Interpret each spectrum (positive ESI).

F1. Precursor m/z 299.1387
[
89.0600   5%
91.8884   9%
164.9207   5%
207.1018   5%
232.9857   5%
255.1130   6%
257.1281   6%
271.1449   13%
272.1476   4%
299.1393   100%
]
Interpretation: Tentative composition C17H19N2O3+. A better scan would help confirm this. Eluted at 222 s.
Annotated peaks: 299.1393: precursor; 271.1449: C16H19N2O2+ (CO lost); 257.1281: C15H17N2O2+ (C2H2O lost); 255.1130: C15H15N2O2+ (C2H4O lost); 207.1018: C12H15O3+ (C5H4N2 lost)

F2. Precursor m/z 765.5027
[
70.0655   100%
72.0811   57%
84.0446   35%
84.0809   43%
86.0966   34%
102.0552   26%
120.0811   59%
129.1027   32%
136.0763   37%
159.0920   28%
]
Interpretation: Small ions: 159.0920 C10H11N2+, 136.0763 C8H10NO+, 129.1027 C6H13N2O+, 120.0811 C8H10N+, 102.0552 C4H8NO2+, 86.0966 C5H12N+, 84.0809 C5H10N+, 84.0446 C4H6NO+, 72.0811 C4H10N+, 70.0655 C4H8N+. Often a marker: 159.0920 (tryptophan immonium), 136.0763 (tyrosine immonium), 120.0811 (phenylalanine immonium); isomers are possible. Eluted at 222 s.

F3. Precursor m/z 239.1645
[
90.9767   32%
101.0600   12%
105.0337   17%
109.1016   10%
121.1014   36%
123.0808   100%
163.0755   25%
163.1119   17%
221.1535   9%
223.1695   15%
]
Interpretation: Ion C14H23O3+, likely [M+H]+ of C14H22O3; structure open. Eluted at 222 s.
Annotated peaks: 221.1535: C14H21O2+ (H2O lost); 163.1119: C11H15O+ (C3H8O2 lost); 123.0808: C8H11O+; 121.1014: C9H13+; 109.1016: C8H13+; 105.0337: C7H5O+; 101.0600: C5H9O2+
Ranked candidates for C14H22O3 [M+H]+: 2-[(3S,4R)-4-methyl-2-oxo-3-(3-oxobutyl)cyclohexyl]propanal, CC(=O)CCC1C(=O)C(C(C)C=O)CCC1C: 0.10; CC(=O)CC=C=C1C(C)(C)CC(O)CC1(C)O: 0.03; none of these: 0.87

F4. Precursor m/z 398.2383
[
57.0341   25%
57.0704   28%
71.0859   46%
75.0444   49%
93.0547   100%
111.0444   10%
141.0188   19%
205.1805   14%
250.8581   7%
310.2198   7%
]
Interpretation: Small ions: 141.0188 C6H5O4+, 111.0444 C6H7O2+, 93.0547 C3H9O3+, 75.0444 C3H7O2+, 71.0859 C5H11+, 57.0704 C4H9+, 57.0341 C3H5O+. Formula candidates: C17H36NO9+ (67% of fragment height). Eluted at 223 s.

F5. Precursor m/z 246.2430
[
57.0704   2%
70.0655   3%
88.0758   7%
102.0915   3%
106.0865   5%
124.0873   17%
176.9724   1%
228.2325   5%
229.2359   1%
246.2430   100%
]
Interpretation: Ion formula C14H32NO2+; adduct and structure open. Likely class: Fatty Acyls. Eluted at 224 s.
Annotated peaks: 246.2430: precursor; 228.2325: C14H30NO+ (H2O lost); 57.0704: C4H9+

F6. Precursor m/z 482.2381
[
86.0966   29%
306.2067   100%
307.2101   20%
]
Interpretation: Neutral losses: C6H8O6 to 306.2067. Small ions: 86.0966 C5H12N+. Often a marker: 86.0966 (leucine or isoleucine immonium); isomers are possible. Eluted at 226 s.

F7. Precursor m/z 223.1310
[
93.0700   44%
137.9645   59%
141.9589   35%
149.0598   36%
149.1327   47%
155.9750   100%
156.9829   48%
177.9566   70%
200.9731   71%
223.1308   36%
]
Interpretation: Ion formula C11H20NaO3+; adduct and structure open. This ion alone may not settle the call. Much of the strong signal is not assigned to this ion. Eluted at 226 s.

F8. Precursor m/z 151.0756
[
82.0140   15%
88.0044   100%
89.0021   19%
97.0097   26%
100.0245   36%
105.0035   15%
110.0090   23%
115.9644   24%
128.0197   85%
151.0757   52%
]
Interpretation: Ion formula C9H11O2+; adduct and structure open. A better scan would help confirm this. Much of the strong signal is not assigned to this ion. Eluted at 229 s.

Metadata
Organism or sample type: Homo sapiens
Instrument: Q Exactive
Study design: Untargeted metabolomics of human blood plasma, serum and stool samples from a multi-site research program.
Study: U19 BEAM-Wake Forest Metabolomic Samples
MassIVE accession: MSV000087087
